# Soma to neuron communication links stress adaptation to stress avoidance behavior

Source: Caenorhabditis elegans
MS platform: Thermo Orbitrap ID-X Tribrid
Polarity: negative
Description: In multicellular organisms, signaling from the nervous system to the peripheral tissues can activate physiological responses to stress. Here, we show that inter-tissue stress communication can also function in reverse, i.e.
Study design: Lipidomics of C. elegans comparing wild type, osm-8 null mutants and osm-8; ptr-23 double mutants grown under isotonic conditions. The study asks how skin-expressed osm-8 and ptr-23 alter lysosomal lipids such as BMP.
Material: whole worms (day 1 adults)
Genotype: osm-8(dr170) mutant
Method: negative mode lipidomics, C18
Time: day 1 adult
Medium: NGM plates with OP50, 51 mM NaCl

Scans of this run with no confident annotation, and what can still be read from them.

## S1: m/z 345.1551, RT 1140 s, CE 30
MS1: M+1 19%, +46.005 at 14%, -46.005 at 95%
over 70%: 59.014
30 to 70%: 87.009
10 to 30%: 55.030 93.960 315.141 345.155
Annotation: Tentative composition C16H25O8-. (p = 0.56).
Peaks: 345.155: C16H25O8- precursor | 87.009: C3H3O3- | 59.014: C2H3O2-

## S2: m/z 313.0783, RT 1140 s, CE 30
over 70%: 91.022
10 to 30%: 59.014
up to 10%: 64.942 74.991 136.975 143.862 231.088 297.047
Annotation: Formula candidates: C11H21O6S2-, score 0.85. If right, neutral C11H22O6S2, [M-H]-. Under C11H21O6S2-: assigned ions: 297.047 C10H17O6S2-, 91.022 C3H7OS-, 74.991 C2H3OS-, 59.014 C2H3O2-. The spectrum may be mixed.

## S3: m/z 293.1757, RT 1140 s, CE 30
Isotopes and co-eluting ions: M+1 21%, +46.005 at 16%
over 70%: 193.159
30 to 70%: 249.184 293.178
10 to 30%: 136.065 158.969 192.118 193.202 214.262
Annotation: Tentative composition C17H25O4-.

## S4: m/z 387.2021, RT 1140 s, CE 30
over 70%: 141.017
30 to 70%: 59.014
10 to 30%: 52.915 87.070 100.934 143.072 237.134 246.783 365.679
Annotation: Tentative composition C19H31O8-. This scan alone may not settle the call. Much of the strong signal is not assigned to this ion. The spectrum may be mixed.

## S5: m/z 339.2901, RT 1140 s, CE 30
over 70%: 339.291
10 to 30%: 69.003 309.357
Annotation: Tentative composition C21H39O3-. This scan alone may not settle the call. The spectrum may be mixed.

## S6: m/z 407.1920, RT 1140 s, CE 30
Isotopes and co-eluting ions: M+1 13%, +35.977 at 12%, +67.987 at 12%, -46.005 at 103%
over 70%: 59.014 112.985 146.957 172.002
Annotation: Tentative composition C18H31O10-. This scan alone may not settle the call. Much of the strong signal is not assigned to this ion.

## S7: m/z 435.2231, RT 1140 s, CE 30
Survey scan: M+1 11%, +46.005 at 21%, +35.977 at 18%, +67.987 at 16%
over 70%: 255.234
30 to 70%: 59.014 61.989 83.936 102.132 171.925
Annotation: Tentative composition C20H35O10-. This scan alone may not settle the call. Much of the strong signal is not assigned to this ion.

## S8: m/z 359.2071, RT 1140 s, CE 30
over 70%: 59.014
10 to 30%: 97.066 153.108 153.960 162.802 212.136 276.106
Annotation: Tentative composition C18H31O7-. (p = 0.67) The spectrum may be mixed.
Peaks: 97.066: C6H9O- | 59.014: C2H3O2-

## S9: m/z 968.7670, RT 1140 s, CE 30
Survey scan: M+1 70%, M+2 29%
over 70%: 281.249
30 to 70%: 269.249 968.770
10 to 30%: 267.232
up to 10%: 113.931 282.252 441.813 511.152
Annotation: C56H107NO9P-; most likely C56H108NO9P as [M-H]-. No structure assigned. Likely class: Glycerophospholipids. (p = 0.73).
Peaks: 968.770: C56H107NO9P- precursor | 281.249: C18H33O2- | 269.249: C17H33O2- | 267.232: C17H31O2-
Candidates for C56H108NO9P [M-H]-, with the chance of each: CCCCCCC=CCCCCCCCCCC(=O)OCC(COP(=O)(O)OCCNC(=O)CCCCCCCCCCCCCCC)OC(=O)CCCCCCCCCCCCCCCC (9%) | CCCCCCCCC=CCCCCCCCC(=O)OC(COC(=O)CCCCCCCCCCCCCCCC)COP(=O)(O)OCCNC(=O)CCCCCCCCCCCCCCC (7%) | something else (84%)

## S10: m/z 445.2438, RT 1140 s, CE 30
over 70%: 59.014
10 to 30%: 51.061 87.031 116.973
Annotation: Tentative composition C22H37O9-. This scan alone may not settle the call. (p = 0.74) The spectrum may be mixed.
Peaks: 59.014: C2H3O2-

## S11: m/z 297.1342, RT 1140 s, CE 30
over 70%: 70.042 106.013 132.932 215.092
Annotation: The ion is C15H21O6-. This scan alone may not settle the call. (p = 0.90) The spectrum may be mixed.
Peaks: 215.092: C10H15O5-

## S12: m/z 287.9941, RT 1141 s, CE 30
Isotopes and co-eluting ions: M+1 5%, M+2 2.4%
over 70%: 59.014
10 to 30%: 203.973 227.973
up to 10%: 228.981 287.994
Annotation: Losses from the precursor: C2H4O2 to 227.973. Formula candidates: C8H8N3O5P2-, score 0.68. If right, neutral C8H9N3O5P2, [M-H]-. Under C8H8N3O5P2-: peaks explained: 227.973 C6H4N3O3P2-, 203.973 C4H4N3O3P2-, 59.014 C2H3O2-.

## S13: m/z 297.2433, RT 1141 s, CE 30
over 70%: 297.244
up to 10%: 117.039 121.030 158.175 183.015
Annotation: The ion is C18H33O3-. This scan alone may not settle the call. The spectrum may be mixed.

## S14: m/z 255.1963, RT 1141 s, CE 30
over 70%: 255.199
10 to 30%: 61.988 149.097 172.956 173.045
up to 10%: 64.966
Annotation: Tentative composition C15H27O3-. This scan alone may not settle the call. The spectrum may be mixed.

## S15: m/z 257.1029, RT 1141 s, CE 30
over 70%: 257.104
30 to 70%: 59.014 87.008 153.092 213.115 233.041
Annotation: Tentative composition C12H17O6-. (p = 0.81) The spectrum may be mixed.
Peaks: 257.104: C12H17O6- precursor | 153.092: C9H13O2- | 87.008: C3H3O3- | 59.014: C2H3O2-

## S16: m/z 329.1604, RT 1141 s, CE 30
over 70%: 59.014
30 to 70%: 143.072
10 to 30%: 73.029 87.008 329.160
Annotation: Tentative composition C16H25O7-. This scan alone may not settle the call. (p = 0.85) The spectrum may be mixed.
Peaks: 329.160: C16H25O7- precursor | 143.072: C7H11O3- | 87.008: C3H3O3- | 73.029: C3H5O2- | 59.014: C2H3O2-

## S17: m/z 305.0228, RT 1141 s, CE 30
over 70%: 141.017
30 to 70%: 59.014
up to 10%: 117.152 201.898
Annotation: Probably not a sample metabolite as such: salt cluster ion, C8H12O8Na3-. This scan alone may not settle the call. (p = 0.95) The spectrum may be mixed.

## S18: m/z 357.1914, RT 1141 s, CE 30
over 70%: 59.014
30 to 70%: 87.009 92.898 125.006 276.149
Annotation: Tentative composition C18H29O7-. (p = 0.85) The spectrum may be mixed.
Peaks: 87.009: C3H3O3- | 59.014: C2H3O2-

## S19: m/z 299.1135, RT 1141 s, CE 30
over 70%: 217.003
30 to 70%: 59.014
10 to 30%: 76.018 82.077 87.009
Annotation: Tentative composition C14H19O7-. This scan alone may not settle the call. The spectrum may be mixed.

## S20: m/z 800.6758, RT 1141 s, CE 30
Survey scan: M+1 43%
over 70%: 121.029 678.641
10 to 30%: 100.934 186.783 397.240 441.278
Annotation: Tentative composition C50H90NO6-. This ion alone may not settle the call. (p = 0.60).
Peaks: 678.641: C43H84NO4- | 121.029: C7H5O2-

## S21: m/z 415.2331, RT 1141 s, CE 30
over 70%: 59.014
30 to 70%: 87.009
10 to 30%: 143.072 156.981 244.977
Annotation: Tentative composition C21H35O8-. (p = 0.89) The spectrum may be mixed.
Peaks: 143.072: C7H11O3- | 87.009: C3H3O3- | 59.014: C2H3O2-

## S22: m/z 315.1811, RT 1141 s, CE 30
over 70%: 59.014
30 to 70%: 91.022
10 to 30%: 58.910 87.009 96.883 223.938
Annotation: Tentative composition C16H27O6-. This scan alone may not settle the call. (p = 0.88) The spectrum may be mixed.
Peaks: 87.009: C3H3O3- | 59.014: C2H3O2-

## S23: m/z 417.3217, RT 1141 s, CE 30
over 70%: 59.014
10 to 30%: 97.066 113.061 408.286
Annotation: Tentative composition C23H45O6-. (p = 0.89) The spectrum may be mixed.
Peaks: 113.061: C6H9O2- | 97.066: C6H9O- | 59.014: C2H3O2-

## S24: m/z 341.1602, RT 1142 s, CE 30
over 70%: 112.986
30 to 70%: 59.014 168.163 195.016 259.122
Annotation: Tentative composition C17H25O7-. This scan alone may not settle the call. Much of the strong signal is not assigned to this ion. The spectrum may be mixed.

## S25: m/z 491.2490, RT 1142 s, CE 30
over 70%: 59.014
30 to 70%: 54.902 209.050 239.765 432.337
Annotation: Tentative composition C23H39O11-. This ion alone may not settle the call. The spectrum may be mixed.

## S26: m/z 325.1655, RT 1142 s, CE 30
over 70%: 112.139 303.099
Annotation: Tentative composition C17H25O6-. This ion alone may not settle the call. The spectrum may be mixed.

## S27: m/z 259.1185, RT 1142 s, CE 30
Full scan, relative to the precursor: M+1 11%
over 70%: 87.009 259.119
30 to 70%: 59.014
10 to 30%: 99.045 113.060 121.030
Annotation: C12H19O6-; most likely C12H20O6 as [M-H]-. No structure assigned. (p = 0.72).
Peaks: 259.119: C12H19O6- precursor | 121.030: C7H5O2- | 113.060: C6H9O2- | 99.045: C5H7O2- | 87.009: C3H3O3- | 59.014: C2H3O2-

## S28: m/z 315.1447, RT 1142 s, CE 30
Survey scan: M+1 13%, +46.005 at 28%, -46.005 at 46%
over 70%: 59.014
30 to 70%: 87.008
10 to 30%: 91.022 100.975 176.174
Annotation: The ion is C15H23O7-. This scan alone may not settle the call. (p = 0.93).
Peaks: 87.008: C3H3O3- | 59.014: C2H3O2-

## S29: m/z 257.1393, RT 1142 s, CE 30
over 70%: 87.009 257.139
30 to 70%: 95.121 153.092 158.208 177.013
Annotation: The ion is C13H21O5-. This scan alone may not settle the call. (p = 0.95) The spectrum may be mixed.
Peaks: 257.139: C13H21O5- precursor | 153.092: C9H13O2- | 87.009: C3H3O3-

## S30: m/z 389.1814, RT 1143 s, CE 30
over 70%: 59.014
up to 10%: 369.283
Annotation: Tentative composition C18H29O9-. (p = 0.59) The spectrum may be mixed.
Peaks: 59.014: C2H3O2-

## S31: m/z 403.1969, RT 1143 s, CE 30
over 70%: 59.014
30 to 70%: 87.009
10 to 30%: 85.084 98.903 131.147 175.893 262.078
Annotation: The ion is C19H31O9-. This scan alone may not settle the call. (p = 0.94) The spectrum may be mixed.
Peaks: 87.009: C3H3O3- | 59.014: C2H3O2-

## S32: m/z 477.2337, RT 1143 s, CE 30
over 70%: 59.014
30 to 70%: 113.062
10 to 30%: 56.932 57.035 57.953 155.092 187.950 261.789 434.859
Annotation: Tentative composition C22H37O11-. This scan alone may not settle the call. (p = 0.71) The spectrum may be mixed.
Peaks: 113.062: C6H9O2- | 59.014: C2H3O2- | 57.035: C3H5O-

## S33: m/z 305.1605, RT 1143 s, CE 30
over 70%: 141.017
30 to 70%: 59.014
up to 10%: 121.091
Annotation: The ion is C14H25O7-. This ion alone may not settle the call. Much of the strong signal is not assigned to this ion. The spectrum may be mixed.

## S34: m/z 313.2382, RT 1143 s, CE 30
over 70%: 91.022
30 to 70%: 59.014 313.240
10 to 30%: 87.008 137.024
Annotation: Tentative composition C18H33O4-. The spectrum may be mixed.
